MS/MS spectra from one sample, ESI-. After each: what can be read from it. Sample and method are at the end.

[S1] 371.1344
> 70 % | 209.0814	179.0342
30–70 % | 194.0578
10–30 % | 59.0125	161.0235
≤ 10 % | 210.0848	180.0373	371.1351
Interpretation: [M-H]- of C17H24O9; a weak lead is Syringin, COc1cc(C=CCO)cc(OC)c1OC1OC(CO)C(O)C(O)C1O or something close to it. Likely class: Organooxygen compounds. CE 27.5.
Possible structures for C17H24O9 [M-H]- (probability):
- 10% Syringin, COc1cc(C=CCO)cc(OC)c1OC1OC(CO)C(O)C(O)C1O
- 90% none of these
Annotated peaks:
- 194.0578 C10H10O4-•
- 209.0814 C11H13O4- (loss of C6H10O5)
- 371.1351 precursor

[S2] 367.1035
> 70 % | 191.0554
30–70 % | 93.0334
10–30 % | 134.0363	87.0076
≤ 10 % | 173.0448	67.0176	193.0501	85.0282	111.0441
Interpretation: [M-H]- of C17H20O9; a weak lead is 3-O-Feruloylquinic acid, COc1cc(C=CC(=O)OC2CC(O)(C(=O)O)CC(O)C2O)ccc1O or something close to it. The call may need more than this one scan. CE 27.5.
Possible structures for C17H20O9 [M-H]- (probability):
- 24% 3-O-Feruloylquinic acid, COc1cc(C=CC(=O)OC2CC(O)(C(=O)O)CC(O)C2O)ccc1O
- 16% 4-Feruloylquinic acid, COc1cc(C=CC(=O)OC2C(O)CC(O)(C(=O)O)CC2O)ccc1O
- 8% COc1ccc(C=CC(=O)OC2C(O)CC(O)(C(=O)O)CC2O)cc1O
- 6% COc1ccc(C=CC(=O)OC2CC(O)(C(=O)O)CC(O)C2O)cc1O
- 5% Methyl chlorogenate, COC(=O)C1(O)CC(O)C(O)C(OC(=O)C=Cc2ccc(O)c(O)c2)C1
- 41% none of these
Annotated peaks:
- 173.0448 C7H9O5- (loss of C10H10O4)
- 191.0554 C7H11O6- (loss of C10H8O3)
- 193.0501 C10H9O4- (loss of C7H10O5)

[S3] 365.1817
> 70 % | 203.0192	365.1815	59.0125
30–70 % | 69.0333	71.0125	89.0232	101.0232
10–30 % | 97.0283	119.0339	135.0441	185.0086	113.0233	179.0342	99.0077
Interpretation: Best ion formula, uncertain: C16H29O9-. CE 27.5.

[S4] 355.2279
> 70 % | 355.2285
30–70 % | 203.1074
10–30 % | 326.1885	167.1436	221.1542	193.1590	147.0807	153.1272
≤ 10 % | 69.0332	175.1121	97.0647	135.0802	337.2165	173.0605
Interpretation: Ion C23H31O3-, likely [M-H]- of C23H32O3; structure open. CE 27.5.
Annotated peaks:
- 167.1436 C11H19O- (loss of C12H12O2)
- 173.0605 C11H9O2- (loss of C12H22O)
- 203.1074 C13H15O2- (loss of C10H16O)
- 221.1542 C14H21O2- (loss of C9H10O)
- 326.1885 C21H26O3-•
- 355.2285 precursor

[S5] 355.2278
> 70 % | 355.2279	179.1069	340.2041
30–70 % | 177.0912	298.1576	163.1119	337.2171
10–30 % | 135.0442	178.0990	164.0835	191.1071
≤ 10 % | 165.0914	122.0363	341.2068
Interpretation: Mass differences fit H2O to 337.2171. Fragments with one fitting formula: 122.0363 C5H4N3O-. CE 27.5.

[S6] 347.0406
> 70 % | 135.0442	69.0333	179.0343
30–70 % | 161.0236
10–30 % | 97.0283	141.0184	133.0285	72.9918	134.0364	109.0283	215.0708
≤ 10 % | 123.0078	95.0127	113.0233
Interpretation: The ion is C16H11O9-. CE 27.5.

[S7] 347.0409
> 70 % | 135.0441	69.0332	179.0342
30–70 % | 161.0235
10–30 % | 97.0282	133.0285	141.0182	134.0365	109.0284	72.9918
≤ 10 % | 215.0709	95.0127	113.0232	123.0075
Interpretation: The ion is C16H11O9-. CE 27.5.

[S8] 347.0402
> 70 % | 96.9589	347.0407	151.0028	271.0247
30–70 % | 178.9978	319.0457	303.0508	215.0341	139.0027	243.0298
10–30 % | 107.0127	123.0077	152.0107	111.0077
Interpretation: The ion is C16H11O9-. CE 27.5.

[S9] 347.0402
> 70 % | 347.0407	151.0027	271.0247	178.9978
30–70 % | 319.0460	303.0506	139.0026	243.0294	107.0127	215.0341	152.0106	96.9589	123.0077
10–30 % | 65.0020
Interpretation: The ion is C16H11O9-. CE 27.5.

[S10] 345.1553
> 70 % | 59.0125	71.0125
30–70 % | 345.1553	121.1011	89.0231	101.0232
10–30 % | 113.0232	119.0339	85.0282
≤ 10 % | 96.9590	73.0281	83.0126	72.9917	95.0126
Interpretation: Best ion formula, uncertain: C16H25O8-. The call may need more than this one scan. CE 27.5.

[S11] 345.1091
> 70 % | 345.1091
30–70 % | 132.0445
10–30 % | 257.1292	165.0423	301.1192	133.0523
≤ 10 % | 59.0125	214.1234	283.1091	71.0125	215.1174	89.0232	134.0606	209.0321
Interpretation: Mass differences fit CO2 to 301.1192. Fragments with one fitting formula: 165.0423 C6H5N4O2-, 133.0523 C6H5N4-. CE 27.5.

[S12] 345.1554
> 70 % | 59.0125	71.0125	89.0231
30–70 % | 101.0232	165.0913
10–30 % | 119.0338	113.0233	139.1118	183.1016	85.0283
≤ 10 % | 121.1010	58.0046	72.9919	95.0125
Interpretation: Best ion formula, uncertain: C16H25O8-. The call may need more than this one scan. CE 27.5.

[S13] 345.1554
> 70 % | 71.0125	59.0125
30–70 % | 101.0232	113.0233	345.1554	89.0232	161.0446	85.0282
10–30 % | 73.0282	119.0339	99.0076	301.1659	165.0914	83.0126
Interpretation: Best ion formula, uncertain: C16H25O8-. The call may need more than this one scan. CE 27.5.

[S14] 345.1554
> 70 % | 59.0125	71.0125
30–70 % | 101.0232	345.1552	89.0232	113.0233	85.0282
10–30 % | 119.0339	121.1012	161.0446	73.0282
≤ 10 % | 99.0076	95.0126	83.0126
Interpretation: Best ion formula, uncertain: C16H25O8-. The call may need more than this one scan. CE 27.5.

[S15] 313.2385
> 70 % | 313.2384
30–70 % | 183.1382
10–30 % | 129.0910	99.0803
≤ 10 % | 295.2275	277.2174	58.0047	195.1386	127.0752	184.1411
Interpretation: Best ion formula, uncertain: C18H33O4-. The call may need more than this one scan. CE 27.5.

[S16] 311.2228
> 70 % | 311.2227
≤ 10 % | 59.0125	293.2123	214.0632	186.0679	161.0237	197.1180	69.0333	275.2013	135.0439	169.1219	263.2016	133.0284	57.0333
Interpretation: Ion C18H31O4-, likely [M-H]- of C18H32O4; structure open. CE 27.5.

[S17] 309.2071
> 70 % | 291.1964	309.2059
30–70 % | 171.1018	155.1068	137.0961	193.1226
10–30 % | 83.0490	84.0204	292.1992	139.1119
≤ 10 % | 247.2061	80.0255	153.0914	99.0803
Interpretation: Mass differences fit H2O to 291.1964. Fragments with one fitting formula: 80.0255 C3H2N3-. CE 27.5.

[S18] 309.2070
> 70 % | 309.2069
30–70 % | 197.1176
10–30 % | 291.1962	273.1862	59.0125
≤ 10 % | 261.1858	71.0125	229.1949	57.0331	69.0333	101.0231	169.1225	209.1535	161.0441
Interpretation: Best ion formula, uncertain: C18H29O4-. The call may need more than this one scan. CE 27.5.
Annotated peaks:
- 197.1176 C11H17O3- (loss of C7H12O)
- 261.1858 C17H25O2- (loss of CH4O2)
- 273.1862 C18H25O2- (loss of 2 H2O)
- 291.1962 C18H27O3- (loss of H2O)
- 309.2069 precursor

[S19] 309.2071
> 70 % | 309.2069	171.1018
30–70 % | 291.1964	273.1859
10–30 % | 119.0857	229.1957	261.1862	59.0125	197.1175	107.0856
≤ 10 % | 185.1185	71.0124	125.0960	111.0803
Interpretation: Mass differences fit H2O to 291.1964, 2 H2O to 273.1859. CE 27.5.

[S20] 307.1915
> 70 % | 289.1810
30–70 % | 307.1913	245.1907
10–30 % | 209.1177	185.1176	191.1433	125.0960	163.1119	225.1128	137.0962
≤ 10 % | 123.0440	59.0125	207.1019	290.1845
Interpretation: Mass differences fit H2O to 289.1810. Ranked ion formulas (unconfirmed): C18H27O4- (score 0.95, explains 27%). Top candidate: [M-H]- of C18H28O4. Under C18H27O4-: assigned ions: 289.1810 C18H25O3-, 245.1907 C17H25O-, 225.1128 C12H17O4-, 209.1177 C12H17O3-, 185.1176 C10H17O3-. CE 27.5.

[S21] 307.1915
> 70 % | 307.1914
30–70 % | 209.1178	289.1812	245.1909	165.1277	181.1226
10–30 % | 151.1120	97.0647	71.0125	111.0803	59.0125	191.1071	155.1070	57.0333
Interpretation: Mass differences fit H2O to 289.1812. CE 27.5.

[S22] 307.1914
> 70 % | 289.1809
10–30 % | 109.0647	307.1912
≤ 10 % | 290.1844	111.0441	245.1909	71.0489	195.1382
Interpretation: Best ion formula, uncertain: C18H27O4-. The call may need more than this one scan. CE 27.5.
Annotated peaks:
- 245.1909 C17H25O- (loss of CH2O3)
- 289.1809 C18H25O3- (loss of H2O)
- 307.1912 precursor

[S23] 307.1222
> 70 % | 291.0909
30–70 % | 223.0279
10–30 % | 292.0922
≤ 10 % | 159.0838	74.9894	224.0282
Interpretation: Ranked ion formulas (unconfirmed): C13H23O6S- (score 0.11, explains 44%). CE 27.5.

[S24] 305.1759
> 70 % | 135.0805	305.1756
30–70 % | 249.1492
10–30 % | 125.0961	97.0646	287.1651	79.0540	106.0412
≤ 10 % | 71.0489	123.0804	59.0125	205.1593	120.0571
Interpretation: Mass differences fit H2O to 287.1651. Fragments with one fitting formula: 106.0412 C5H4N3-. CE 27.5.

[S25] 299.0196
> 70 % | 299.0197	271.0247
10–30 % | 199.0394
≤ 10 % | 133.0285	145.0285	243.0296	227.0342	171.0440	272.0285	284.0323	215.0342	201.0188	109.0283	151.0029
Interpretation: Mass differences fit CO to 271.0247. CE 27.5.

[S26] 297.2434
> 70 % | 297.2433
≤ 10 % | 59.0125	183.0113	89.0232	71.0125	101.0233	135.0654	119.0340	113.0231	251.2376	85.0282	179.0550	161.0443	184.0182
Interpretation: The ion is C18H33O3-. CE 27.5.

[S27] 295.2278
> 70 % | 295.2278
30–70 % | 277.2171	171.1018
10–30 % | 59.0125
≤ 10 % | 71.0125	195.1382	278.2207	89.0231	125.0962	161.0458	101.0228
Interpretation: Best ion formula, uncertain: C18H31O3-. The call may need more than this one scan. CE 27.5.

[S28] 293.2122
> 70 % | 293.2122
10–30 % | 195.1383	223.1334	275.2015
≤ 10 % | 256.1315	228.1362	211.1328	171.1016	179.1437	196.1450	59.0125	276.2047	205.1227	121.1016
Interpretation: Best ion formula, uncertain: C18H29O3-. The call may need more than this one scan. CE 27.5.
Annotated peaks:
- 121.1016 C9H13- (loss of C9H16O3)
- 179.1437 C12H19O- (loss of C6H10O2)
- 223.1334 C13H19O3- (loss of C5H10)
- 275.2015 C18H27O2- (loss of H2O)
- 293.2122 precursor

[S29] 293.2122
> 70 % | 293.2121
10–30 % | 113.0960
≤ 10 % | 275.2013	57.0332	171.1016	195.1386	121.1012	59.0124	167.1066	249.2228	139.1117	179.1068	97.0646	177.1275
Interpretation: Best ion formula, uncertain: C18H29O3-. The call may need more than this one scan. CE 27.5.

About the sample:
Study organism: Oenanthe javanica
MS platform: Q Exactive
Title: Reference metabolome of Oenanthe javanica, several tissues, redundant spectra removed
